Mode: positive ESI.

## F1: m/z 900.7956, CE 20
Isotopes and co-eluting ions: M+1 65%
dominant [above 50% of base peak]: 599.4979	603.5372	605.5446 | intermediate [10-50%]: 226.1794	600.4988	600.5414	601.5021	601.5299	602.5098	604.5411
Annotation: Composition C57H106NO6+; not identified further. Elutes at 9.0 min.

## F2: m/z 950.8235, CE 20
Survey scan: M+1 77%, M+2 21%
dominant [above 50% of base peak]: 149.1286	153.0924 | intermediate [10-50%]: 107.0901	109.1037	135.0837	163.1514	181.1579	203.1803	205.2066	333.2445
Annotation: By mass alone: 149.1286 C6H17N2O2+. Elutes at 9.0 min.

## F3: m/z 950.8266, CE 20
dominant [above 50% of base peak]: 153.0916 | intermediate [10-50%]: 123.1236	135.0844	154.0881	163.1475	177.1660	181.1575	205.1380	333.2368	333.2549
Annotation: By mass alone: 163.1475 C12H19+. Elutes at 9.1 min.

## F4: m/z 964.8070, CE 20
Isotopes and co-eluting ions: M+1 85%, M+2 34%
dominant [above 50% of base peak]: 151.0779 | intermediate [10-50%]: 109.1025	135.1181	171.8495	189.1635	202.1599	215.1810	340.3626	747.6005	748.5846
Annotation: No annotation. Elutes at 9.1 min.

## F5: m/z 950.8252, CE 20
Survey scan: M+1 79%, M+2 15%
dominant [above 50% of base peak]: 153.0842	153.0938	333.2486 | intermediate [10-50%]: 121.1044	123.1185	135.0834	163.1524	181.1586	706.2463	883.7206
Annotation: Unassigned. Elutes at 9.1 min.

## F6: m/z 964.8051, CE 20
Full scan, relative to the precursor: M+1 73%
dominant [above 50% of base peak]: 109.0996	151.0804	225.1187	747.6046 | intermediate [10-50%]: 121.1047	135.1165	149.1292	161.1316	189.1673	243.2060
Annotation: By mass alone: 161.1316 C12H17+, 135.1165 C10H15+. Elutes at 9.1 min.

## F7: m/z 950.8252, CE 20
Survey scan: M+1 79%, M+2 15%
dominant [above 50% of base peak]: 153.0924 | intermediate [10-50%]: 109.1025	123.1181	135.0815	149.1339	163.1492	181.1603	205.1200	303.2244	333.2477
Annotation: Not annotated. Elutes at 9.1 min.

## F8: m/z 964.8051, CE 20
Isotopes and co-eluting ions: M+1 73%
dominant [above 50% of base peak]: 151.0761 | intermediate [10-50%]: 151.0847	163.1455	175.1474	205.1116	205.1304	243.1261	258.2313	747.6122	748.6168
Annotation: By mass alone: 151.0761 C9H11O2+. Elutes at 9.1 min.

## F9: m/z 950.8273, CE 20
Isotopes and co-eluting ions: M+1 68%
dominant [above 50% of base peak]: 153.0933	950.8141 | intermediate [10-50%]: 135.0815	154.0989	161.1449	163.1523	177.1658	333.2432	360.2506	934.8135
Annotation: Unassigned. Elutes at 9.1 min.

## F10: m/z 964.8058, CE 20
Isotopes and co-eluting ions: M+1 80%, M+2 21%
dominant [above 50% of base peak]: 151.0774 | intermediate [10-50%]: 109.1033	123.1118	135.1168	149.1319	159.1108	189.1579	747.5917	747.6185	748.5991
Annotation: By mass alone: 149.1319 C11H17+, 135.1168 C10H15+. Elutes at 9.1 min.

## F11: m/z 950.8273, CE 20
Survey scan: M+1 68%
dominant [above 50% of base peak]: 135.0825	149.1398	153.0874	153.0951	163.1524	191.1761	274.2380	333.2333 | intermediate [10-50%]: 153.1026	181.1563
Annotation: By mass alone: 153.1026 C8H13N2O+, 149.1398 C5H17N4O+. Elutes at 9.1 min.

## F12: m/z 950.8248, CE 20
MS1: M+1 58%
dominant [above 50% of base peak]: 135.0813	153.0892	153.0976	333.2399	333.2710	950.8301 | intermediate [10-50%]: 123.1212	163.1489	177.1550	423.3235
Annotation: By mass alone: 163.1489 C12H19+, 135.0813 C9H11O+. Elutes at 9.1 min.

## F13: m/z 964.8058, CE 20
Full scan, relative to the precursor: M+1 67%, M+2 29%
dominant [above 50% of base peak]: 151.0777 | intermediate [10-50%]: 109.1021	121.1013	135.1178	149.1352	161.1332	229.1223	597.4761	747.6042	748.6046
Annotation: By mass alone: 161.1332 C12H17+, 135.1178 C10H15+, 121.1013 C9H13+, 109.1021 C8H13+. Elutes at 9.1 min.

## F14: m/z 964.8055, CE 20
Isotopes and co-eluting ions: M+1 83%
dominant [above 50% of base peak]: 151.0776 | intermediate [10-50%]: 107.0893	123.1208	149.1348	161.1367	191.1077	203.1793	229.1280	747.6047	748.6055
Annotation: Unassigned. Elutes at 9.1 min.

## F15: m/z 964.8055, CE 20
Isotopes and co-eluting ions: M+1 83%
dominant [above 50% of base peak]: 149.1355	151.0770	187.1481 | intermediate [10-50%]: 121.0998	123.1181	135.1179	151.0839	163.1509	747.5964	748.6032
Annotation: Unassigned. Elutes at 9.1 min.

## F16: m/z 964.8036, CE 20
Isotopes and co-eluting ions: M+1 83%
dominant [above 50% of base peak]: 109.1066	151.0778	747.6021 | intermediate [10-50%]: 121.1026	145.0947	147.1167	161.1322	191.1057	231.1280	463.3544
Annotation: By mass alone: 161.1322 C12H17+, 147.1167 C11H15+. Elutes at 9.2 min.

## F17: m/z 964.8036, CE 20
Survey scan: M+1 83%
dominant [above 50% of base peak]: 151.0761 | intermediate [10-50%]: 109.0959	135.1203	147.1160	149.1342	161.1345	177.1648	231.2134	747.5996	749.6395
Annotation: By mass alone: 151.0761 C9H11O2+, 147.1160 C11H15+. Elutes at 9.2 min.

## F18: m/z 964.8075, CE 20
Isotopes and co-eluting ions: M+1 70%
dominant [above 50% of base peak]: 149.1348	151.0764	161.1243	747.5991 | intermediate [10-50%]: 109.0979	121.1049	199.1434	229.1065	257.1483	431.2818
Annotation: No annotation. Elutes at 9.2 min.

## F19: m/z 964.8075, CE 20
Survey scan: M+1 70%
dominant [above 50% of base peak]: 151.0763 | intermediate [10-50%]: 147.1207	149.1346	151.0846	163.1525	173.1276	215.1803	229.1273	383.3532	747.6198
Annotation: By mass alone: 151.0763 C9H11O2+. Elutes at 9.2 min.

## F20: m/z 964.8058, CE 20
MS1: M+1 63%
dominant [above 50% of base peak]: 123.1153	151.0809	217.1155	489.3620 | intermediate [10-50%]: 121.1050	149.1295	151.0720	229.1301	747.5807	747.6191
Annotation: No annotation. Elutes at 9.2 min.

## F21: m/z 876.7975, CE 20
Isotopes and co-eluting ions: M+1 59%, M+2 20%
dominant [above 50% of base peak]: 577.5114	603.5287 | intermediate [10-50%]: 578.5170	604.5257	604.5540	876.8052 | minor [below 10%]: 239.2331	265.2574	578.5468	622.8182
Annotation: Composition C55H106NO6+; not identified further. A better scan would help confirm this. Elutes at 9.2 min.

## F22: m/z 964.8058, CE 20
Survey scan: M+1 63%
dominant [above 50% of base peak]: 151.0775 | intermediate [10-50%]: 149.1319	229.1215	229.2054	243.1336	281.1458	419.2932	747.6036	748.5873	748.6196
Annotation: By mass alone: 149.1319 C11H17+. Elutes at 9.2 min.

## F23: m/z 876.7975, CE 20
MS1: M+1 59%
dominant [above 50% of base peak]: 577.5161 [C37H69O4+]	603.5285 | intermediate [10-50%]: 578.5165	579.5295	604.5331	605.5363 [C38H71NO4+•]	876.7867 | minor [below 10%]: 575.4990	606.9571	632.5554
Annotation: Composition C55H106NO6+; not identified further. Class: Glycerolipids. A better scan would help confirm this. Estimated probability 0.96. Elutes at 9.2 min.

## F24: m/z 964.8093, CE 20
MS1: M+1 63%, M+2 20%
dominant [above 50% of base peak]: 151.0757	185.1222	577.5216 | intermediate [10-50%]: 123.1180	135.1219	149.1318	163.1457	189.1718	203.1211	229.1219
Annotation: By mass alone: 149.1318 C11H17+. Elutes at 9.2 min.

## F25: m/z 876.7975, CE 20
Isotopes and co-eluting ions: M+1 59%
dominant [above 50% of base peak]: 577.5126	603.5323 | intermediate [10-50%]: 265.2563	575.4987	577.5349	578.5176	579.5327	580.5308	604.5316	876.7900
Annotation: Composition C55H106NO6+; not identified further. A better scan would help confirm this. Elutes at 9.2 min.

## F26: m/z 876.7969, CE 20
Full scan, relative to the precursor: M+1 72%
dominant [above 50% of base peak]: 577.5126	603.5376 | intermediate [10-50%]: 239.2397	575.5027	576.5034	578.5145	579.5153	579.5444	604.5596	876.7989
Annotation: Composition C55H106NO6+; not identified further. A better scan would help confirm this. Elutes at 9.2 min.

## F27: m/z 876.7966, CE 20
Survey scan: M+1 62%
dominant [above 50% of base peak]: 575.4991	577.5156 [C37H69O4+]	603.5290	604.5270 [C38H70NO4+] | intermediate [10-50%]: 576.5004	578.5176	579.4987 [C36H67O5+]	579.5346 [C37H71O4+]	580.5356 | minor [below 10%]: 605.5825
Annotation: Composition C55H106NO6+; not identified further. Class: Glycerolipids. Estimated probability 1.00. Elutes at 9.2 min.

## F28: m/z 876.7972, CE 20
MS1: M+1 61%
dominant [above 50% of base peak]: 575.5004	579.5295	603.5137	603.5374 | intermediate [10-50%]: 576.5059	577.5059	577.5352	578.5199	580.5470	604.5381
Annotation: Composition C55H106NO6+; not identified further. A better scan would help confirm this. Elutes at 9.3 min.

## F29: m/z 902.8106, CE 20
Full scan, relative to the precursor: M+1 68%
dominant [above 50% of base peak]: 603.5374 [C39H71O4+] | intermediate [10-50%]: 109.1044	601.5087 [C38H67NO4+•]	602.4989	604.5260	604.5578	605.5461	606.5441 [C38H72NO4+] | minor [below 10%]: 575.5013 [C37H67O4+]	602.5462
Annotation: Composition C57H108NO6+; not identified further. Class: Glycerolipids. A better scan would help confirm this. Estimated probability 0.96. Elutes at 9.3 min.

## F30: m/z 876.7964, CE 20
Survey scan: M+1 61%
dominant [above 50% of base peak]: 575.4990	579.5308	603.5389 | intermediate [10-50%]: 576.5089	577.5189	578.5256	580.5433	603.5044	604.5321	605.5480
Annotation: Composition C55H106NO6+; not identified further. A better scan would help confirm this. Elutes at 9.3 min.

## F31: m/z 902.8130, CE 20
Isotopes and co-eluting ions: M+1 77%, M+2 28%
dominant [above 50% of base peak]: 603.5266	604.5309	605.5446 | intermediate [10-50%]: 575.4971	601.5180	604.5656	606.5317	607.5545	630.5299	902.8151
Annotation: Best ion formula, uncertain: C57H108NO6+. A better scan would help confirm this. Elutes at 9.3 min.

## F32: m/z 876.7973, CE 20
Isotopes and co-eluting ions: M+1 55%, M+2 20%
dominant [above 50% of base peak]: 575.5048 [C37H67O4+]	576.5025	577.5144	579.5356 [C37H71O4+]	603.5214 [C38H69NO4+•]	603.5511	604.5314 [C38H70NO4+] | intermediate [10-50%]: 578.5131 [C36H68NO4+]	580.5366	876.7926 [C55H106NO6+ (precursor)]
Annotation: Composition C55H106NO6+; not identified further. Class: Glycerolipids. A better scan would help confirm this. Estimated probability 0.96. Elutes at 9.3 min.

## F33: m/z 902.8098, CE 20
dominant [above 50% of base peak]: 603.5359 [C39H71O4+]	605.5399 [C38H71NO4+•] | intermediate [10-50%]: 575.5068 [C37H67O4+]	601.5040 [C38H67NO4+•]	601.5319	602.5235 [C39H70O4+•]	604.5380	605.5701	606.5439 [C38H72NO4+]	902.8141 [C57H108NO6+ (precursor)]
Annotation: Best ion formula, uncertain: C57H108NO6+. Class: Glycerolipids. Estimated probability 0.80. Elutes at 9.3 min.

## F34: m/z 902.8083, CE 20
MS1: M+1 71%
dominant [above 50% of base peak]: 601.5178 [C39H69O4+]	603.5280	605.5405 [C38H71NO4+•] | intermediate [10-50%]: 602.5145 [C38H68NO4+]	603.5494	604.5340	606.5448	606.5608	629.5472 [C41H73O4+]	902.8174 [C57H108NO6+ (precursor)]
Annotation: Composition C57H108NO6+; not identified further. Class: Glycerolipids. Estimated probability 0.99. Elutes at 9.3 min.

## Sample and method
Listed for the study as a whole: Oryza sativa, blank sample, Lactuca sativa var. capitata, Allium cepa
Instrument: Waters Xevo G2 Q-Tof
Run details: organism: Zea mays subsp. Mays; tissue: leaf, stem; growth med: soil (promix and vermiculite); cultivar: Superior corn
Project: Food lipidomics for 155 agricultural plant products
